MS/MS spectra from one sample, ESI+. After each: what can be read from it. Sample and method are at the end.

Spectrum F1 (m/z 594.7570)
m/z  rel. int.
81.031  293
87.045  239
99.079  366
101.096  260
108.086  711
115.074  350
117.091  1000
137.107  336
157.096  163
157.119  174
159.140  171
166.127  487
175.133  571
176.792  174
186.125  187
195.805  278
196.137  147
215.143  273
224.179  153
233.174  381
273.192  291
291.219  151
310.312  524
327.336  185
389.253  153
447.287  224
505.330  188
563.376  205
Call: Small ions: 137.107 C8H13N2+, 117.091 C6H13O2+. Retention 560 s.

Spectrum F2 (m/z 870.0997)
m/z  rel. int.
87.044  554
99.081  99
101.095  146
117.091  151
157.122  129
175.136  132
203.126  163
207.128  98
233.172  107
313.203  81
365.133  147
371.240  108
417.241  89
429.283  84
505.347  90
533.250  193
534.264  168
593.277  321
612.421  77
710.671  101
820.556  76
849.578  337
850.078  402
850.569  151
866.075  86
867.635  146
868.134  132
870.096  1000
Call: Small ions: 157.122 C9H17O2+, 117.091 C6H13O2+, 99.081 C6H11O+, 87.044 C4H7O2+. Retention 561 s.

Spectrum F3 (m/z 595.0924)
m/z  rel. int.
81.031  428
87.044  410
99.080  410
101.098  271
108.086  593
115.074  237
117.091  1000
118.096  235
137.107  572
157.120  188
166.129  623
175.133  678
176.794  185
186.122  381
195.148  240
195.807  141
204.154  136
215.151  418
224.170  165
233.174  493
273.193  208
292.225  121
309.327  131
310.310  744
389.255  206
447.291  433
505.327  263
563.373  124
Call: Small ions: 137.107 C8H13N2+, 117.091 C6H13O2+, 99.080 C6H11O+, 87.044 C4H7O2+. Retention 562 s.

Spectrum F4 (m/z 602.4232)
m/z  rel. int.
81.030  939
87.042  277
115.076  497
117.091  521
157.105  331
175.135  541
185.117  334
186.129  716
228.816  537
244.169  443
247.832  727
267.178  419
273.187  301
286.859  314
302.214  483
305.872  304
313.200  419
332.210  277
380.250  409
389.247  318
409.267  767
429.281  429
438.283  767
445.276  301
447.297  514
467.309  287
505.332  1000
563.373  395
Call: Small ions: 117.091 C6H13O2+, 115.076 C6H11O2+. Retention 560 s.

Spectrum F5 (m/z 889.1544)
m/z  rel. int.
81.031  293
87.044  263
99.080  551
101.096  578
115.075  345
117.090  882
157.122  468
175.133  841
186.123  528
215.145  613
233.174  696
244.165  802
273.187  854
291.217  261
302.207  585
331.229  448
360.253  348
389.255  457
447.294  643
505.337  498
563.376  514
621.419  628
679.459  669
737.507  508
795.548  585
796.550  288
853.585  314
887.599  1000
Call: Small ions: 115.075 C6H11O2+, 101.096 C6H13O+, 99.080 C6H11O+, 87.044 C4H7O2+. Retention 562 s.

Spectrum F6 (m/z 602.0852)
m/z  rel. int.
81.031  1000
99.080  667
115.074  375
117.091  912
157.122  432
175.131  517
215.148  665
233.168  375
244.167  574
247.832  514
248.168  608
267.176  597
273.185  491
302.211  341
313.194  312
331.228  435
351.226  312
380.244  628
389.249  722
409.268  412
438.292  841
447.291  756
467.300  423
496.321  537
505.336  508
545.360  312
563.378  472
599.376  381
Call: Small ions: 117.091 C6H13O2+, 99.080 C6H11O+. Retention 561 s.

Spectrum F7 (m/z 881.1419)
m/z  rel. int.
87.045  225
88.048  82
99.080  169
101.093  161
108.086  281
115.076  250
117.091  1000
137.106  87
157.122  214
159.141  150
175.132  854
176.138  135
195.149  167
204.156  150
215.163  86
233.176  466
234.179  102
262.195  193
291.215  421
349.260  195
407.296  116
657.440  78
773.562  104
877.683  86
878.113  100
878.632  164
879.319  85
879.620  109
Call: Small ions: 117.091 C6H13O2+, 99.080 C6H11O+. Retention 559 s.

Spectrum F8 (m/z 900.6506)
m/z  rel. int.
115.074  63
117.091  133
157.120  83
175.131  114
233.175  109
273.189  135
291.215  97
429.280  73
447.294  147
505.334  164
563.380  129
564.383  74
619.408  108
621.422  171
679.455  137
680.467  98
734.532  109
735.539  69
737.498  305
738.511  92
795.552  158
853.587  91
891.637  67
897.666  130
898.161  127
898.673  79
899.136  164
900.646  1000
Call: Small ions: 117.091 C6H13O2+. Retention 558 s.

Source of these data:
Source: Homo sapiens
Acquired on: maXis
Preparation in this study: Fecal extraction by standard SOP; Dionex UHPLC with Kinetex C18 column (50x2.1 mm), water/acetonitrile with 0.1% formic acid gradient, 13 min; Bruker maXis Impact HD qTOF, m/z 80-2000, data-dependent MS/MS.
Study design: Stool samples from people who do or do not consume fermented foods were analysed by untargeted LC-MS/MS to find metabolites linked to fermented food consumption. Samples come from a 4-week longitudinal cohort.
Material: feces
Data set: Danone fermentation study
